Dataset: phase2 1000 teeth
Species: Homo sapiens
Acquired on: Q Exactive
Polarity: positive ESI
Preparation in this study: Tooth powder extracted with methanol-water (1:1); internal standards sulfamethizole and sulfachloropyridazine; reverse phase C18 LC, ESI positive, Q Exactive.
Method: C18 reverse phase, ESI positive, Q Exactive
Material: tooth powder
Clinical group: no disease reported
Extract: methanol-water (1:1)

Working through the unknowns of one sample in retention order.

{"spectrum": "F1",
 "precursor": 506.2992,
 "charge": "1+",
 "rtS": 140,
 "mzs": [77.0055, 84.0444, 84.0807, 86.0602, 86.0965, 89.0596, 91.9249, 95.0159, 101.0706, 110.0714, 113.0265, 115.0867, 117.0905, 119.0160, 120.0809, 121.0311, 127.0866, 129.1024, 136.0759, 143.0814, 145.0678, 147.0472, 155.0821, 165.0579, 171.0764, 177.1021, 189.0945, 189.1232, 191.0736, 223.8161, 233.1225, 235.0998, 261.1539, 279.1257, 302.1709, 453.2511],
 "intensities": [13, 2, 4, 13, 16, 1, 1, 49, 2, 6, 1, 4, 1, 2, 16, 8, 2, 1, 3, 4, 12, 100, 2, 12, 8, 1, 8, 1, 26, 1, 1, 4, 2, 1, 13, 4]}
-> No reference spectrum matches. No confident formula. Small ions: 171.0764 C7H11N2O3+, 120.0809 C8H10N+, 110.0714 C5H8N3+, 86.0965 C5H12N+, 86.0602 C4H8NO+.

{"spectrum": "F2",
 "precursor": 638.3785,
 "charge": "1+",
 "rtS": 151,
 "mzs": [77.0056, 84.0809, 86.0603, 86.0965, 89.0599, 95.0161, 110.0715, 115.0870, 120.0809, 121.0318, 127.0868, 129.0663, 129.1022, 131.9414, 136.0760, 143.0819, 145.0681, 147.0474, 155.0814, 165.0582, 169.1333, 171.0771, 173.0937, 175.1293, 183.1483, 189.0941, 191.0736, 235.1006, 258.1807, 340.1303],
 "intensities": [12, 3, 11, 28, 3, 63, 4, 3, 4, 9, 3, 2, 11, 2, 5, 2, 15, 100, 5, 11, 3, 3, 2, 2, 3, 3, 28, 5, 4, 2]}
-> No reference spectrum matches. No confident formula. Small ions: 129.1022 C6H13N2O+, 86.0965 C5H12N+, 86.0603 C4H8NO+.

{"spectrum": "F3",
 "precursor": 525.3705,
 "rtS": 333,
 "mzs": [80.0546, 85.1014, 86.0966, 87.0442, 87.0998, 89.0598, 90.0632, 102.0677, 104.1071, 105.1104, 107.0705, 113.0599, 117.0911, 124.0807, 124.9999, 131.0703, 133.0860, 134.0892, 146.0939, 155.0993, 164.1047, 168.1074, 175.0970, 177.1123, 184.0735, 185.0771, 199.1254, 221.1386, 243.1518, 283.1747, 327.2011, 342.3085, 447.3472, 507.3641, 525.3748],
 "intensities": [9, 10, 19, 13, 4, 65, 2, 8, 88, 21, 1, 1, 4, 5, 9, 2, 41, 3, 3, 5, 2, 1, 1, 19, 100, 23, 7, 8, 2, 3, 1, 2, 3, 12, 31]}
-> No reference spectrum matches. No confident formula. Small ions: 133.0860 C6H13O3+, 104.1071 C5H14NO+, 89.0598 C4H9O2+, 87.0442 C4H7O2+, 86.0966 C5H12N+, 85.1014 C6H13+.

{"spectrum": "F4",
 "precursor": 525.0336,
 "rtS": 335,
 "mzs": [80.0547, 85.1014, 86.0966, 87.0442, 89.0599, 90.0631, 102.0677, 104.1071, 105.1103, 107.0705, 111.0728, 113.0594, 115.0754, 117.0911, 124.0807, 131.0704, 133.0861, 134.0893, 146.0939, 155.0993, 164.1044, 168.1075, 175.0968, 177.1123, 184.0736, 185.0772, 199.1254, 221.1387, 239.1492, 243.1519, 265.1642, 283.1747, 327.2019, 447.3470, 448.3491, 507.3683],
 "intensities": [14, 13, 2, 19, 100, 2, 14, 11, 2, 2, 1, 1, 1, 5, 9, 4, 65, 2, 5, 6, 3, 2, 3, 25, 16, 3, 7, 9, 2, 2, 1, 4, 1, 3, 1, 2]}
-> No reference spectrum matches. No confident formula. Small ions: 133.0861 C6H13O3+, 117.0911 C6H13O2+, 104.1071 C5H14NO+, 89.0599 C4H9O2+, 87.0442 C4H7O2+, 85.1014 C6H13+.

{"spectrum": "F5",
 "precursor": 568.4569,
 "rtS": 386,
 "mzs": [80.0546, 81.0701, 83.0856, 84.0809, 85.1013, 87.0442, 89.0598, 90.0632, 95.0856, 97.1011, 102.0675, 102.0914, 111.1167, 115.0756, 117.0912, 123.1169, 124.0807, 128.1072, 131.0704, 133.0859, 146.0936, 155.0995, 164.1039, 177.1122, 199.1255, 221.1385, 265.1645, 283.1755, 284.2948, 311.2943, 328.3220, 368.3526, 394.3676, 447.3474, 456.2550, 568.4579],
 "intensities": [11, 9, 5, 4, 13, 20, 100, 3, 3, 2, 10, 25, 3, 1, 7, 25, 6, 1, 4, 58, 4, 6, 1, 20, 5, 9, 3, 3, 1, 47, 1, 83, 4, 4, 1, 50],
 "ann": ["", "C6H9+", "C6H11+", "C5H10N+", "C6H13+", "C4H7O2+", "", "", "", "", "", "C5H12NO+", "", "", "C6H13O2+", "C9H15+", "", "", "", "", "", "", "", "", "", "", "", "", "", "C20H39O2+", "", "C23H46NO2+", "C25H48NO2+ loss of C8H14O4", "", "", "C33H62NO6+ precursor"]}
-> Likely formula C33H61NO6 ([M+H]+, ion C33H62NO6+). Class: Fatty Acyls. This scan alone may not settle the call.
Possible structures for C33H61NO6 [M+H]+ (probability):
- CCCCCCCCCCCCCCCCCC(=O)OCCN1C(C)(C)CC(OC(=O)CCC(=O)O)CC1(C)C (in silico), p=0.18
- not listed, p=0.82
